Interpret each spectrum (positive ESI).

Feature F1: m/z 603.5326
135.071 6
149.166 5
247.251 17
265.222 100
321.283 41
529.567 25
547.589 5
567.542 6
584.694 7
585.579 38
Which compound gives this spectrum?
Tentative composition C39H71O4+. Some main peaks are unassigned, so the spectrum may be mixed. Observed at 17.8 min.

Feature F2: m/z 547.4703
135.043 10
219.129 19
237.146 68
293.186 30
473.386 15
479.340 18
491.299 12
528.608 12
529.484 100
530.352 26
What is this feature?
Tentative composition C35H63O4+. This scan alone may not settle the call. Some main peaks are unassigned, so the spectrum may be mixed. Observed at 17.5 min.

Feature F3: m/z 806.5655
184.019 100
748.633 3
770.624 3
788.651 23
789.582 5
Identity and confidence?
Tentative composition C46H81NO8P+. This scan alone may not settle the call. Some main peaks are unassigned, so the spectrum may be mixed. Observed at 17.9 min.

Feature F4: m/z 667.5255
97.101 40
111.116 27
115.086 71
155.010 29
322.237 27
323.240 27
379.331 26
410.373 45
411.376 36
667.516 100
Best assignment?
By mass alone: 115.086 C5H11N2O+, 111.116 C8H15+, 97.101 C7H13+. Observed at 17.6 min.

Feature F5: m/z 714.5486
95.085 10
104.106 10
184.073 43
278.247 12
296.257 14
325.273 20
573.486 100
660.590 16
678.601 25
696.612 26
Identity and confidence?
By mass alone: 104.106 C5H14NO+, 95.085 C7H11+. Observed at 18.0 min.

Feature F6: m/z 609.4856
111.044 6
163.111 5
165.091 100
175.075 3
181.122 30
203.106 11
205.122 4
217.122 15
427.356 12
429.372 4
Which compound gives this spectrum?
Tentative composition C40H65O4+. Confidence 0.81. Observed at 17.4 min.
Assigned peaks: 427.356: C29H47O2+; 217.122: C14H17O2+; 203.106: C13H15O2+; 181.122: C11H17O2+; 165.091: C10H13O2+; 163.111: C11H15O+; 111.044: C6H7O2+

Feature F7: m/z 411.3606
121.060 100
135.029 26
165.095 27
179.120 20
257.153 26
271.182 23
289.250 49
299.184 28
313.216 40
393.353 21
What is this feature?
Tentative composition C29H47O+. Some main peaks are unassigned, so the spectrum may be mixed. Observed at 18.1 min.

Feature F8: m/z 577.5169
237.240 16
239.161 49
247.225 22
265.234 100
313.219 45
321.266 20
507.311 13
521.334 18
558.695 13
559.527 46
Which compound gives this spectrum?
The ion is C37H69O4+. This scan alone may not settle the call. Observed at 17.8 min.

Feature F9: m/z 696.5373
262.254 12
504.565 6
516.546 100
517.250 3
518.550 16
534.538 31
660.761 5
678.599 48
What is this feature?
Tentative composition C40H74NO8+. Observed at 17.8 min.

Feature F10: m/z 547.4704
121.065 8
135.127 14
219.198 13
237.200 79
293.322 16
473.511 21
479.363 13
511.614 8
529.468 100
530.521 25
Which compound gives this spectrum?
Tentative composition C35H63O4+. Observed at 17.6 min.

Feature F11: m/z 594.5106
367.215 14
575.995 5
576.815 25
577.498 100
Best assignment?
Likely inorganic or metal-containing ion. Confidence 0.65. Observed at 17.5 min.

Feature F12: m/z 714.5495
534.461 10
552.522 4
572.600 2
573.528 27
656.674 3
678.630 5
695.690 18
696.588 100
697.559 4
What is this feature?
Tentative composition C40H76NO9+. This scan alone may not settle the call. Some main peaks are unassigned, so the spectrum may be mixed. Observed at 17.8 min.

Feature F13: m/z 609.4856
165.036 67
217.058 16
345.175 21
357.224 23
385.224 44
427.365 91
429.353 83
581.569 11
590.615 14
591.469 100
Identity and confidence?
Tentative composition C40H65O4+. Some main peaks are unassigned, so the spectrum may be mixed. Observed at 17.4 min.

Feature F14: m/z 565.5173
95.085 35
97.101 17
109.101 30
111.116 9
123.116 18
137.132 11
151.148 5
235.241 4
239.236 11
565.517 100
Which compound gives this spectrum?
Tentative composition C36H69O4+. Observed at 18.0 min.
Assigned peaks: 565.517: C36H69O4+ (precursor); 239.236: C16H31O+; 235.241: C17H31+; 151.148: C11H19+; 137.132: C10H17+; 123.116: C9H15+; 111.116: C8H15+; 109.101: C8H13+; 97.101: C7H13+; 95.085: C7H11+

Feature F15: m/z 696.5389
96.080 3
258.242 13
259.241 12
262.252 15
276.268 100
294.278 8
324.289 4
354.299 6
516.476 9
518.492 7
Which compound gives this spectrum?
Tentatively the lipid HexCer 34:3;O2 (C40H73NO8, [M+H]+). Confidence 0.59. Observed at 17.5 min.
Assigned peaks: 518.492: C34H64NO2+; 516.476: C34H62NO2+; 354.299: C21H40NO3+; 324.289: C20H38NO2+; 294.278: C19H36NO+; 276.268: C19H34N+; 262.252: C18H32N+; 259.241: C19H31+; 258.242: C15H32NO2+

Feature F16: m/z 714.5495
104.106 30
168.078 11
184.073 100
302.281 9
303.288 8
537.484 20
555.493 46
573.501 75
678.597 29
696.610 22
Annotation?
By mass alone: 104.106 C5H14NO+. Observed at 17.8 min.

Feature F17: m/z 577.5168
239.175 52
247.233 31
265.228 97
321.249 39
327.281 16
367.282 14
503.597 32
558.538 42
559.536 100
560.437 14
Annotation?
Tentative composition C37H69O4+. This scan alone may not settle the call. Observed at 17.7 min.

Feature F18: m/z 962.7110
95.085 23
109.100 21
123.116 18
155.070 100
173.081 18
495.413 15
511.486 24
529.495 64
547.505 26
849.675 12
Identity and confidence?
By mass alone: 155.070 C8H11O3+, 123.116 C9H15+, 109.100 C8H13+, 95.085 C7H11+. Observed at 17.7 min.

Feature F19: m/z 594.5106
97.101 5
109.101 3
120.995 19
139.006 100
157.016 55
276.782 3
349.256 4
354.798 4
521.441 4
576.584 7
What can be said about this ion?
Likely inorganic or metal-containing ion. This scan alone may not settle the call. Confidence 0.78. Observed at 17.5 min.

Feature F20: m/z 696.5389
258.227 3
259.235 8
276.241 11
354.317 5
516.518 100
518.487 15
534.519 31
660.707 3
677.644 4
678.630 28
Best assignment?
Likely inorganic or metal-containing ion. Confidence 0.80. Observed at 17.5 min.

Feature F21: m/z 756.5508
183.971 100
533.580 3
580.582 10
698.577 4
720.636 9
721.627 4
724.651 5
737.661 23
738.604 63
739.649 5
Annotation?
Tentative composition C42H79NO8P+. This scan alone may not settle the call. Some main peaks are unassigned, so the spectrum may be mixed. Observed at 17.8 min.

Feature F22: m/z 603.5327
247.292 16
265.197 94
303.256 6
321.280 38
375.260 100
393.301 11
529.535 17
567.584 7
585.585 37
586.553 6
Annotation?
Tentative composition C39H71O4+. Observed at 17.9 min.

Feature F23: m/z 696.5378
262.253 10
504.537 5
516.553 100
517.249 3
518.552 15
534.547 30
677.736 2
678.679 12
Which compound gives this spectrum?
Likely inorganic or metal-containing ion. This scan alone may not settle the call. Confidence 0.78. Observed at 17.7 min.

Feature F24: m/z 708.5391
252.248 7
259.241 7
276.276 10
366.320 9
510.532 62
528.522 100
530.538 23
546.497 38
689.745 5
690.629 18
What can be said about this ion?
The ion is C41H74NO8+. This scan alone may not settle the call. Observed at 17.7 min.

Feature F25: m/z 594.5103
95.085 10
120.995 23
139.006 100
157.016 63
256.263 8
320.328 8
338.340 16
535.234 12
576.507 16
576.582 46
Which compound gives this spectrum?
Likely inorganic or metal-containing ion. This scan alone may not settle the call. Confidence 0.77. Observed at 17.4 min.

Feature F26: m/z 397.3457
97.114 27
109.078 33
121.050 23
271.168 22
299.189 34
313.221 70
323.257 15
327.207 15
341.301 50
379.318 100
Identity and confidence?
Tentative composition C28H45O+. This scan alone may not settle the call. Some main peaks are unassigned, so the spectrum may be mixed. Observed at 17.4 min.

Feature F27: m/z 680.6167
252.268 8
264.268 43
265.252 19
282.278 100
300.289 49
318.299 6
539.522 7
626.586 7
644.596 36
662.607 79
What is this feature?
Likely the lipid Cer 42:2;O4 (C42H81NO5, [M+H]+). Confidence 0.78. Observed at 17.5 min.
Assigned peaks: 662.607: C42H80NO4+; 644.596: C42H78NO3+; 626.586: C42H76NO2+; 318.299: C18H40NO3+; 300.289: C18H38NO2+; 282.278: C18H36NO+; 265.252: C18H33O+; 264.268: C18H34N+; 252.268: C17H34N+

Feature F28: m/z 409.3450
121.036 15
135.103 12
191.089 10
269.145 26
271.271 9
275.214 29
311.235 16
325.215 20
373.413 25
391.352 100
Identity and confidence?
The ion is C29H45O+. This scan alone may not settle the call. Some main peaks are unassigned, so the spectrum may be mixed. Observed at 17.5 min.

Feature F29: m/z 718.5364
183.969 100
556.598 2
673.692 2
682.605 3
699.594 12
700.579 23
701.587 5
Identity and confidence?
Tentative composition C39H77NO8P+. This scan alone may not settle the call. Some main peaks are unassigned, so the spectrum may be mixed. Observed at 17.4 min.

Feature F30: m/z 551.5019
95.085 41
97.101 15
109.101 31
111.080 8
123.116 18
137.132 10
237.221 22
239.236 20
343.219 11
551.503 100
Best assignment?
The ion is C35H67O4+. Confidence 1.00. Observed at 17.6 min.
Assigned peaks: 551.503: C35H67O4+ (precursor); 239.236: C16H31O+; 237.221: C16H29O+; 137.132: C10H17+; 123.116: C9H15+; 111.080: C7H11O+; 109.101: C8H13+; 97.101: C7H13+; 95.085: C7H11+

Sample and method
Source given for the study: soil microbial community
Acquired on: LTQ Orbitrap Velos Pro
Study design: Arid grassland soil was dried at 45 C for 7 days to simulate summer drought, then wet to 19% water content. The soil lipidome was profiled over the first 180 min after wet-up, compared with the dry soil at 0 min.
Sample metadata: material: arid grassland soil; method: LC-MS/MS positive mode, reversed-phase lipidomics; time: 90 min after wet-up; treatment: rewetting with water to 19% gravimetric water
Project: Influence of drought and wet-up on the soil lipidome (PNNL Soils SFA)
Tags: soil lipidomics, drought, wet-up
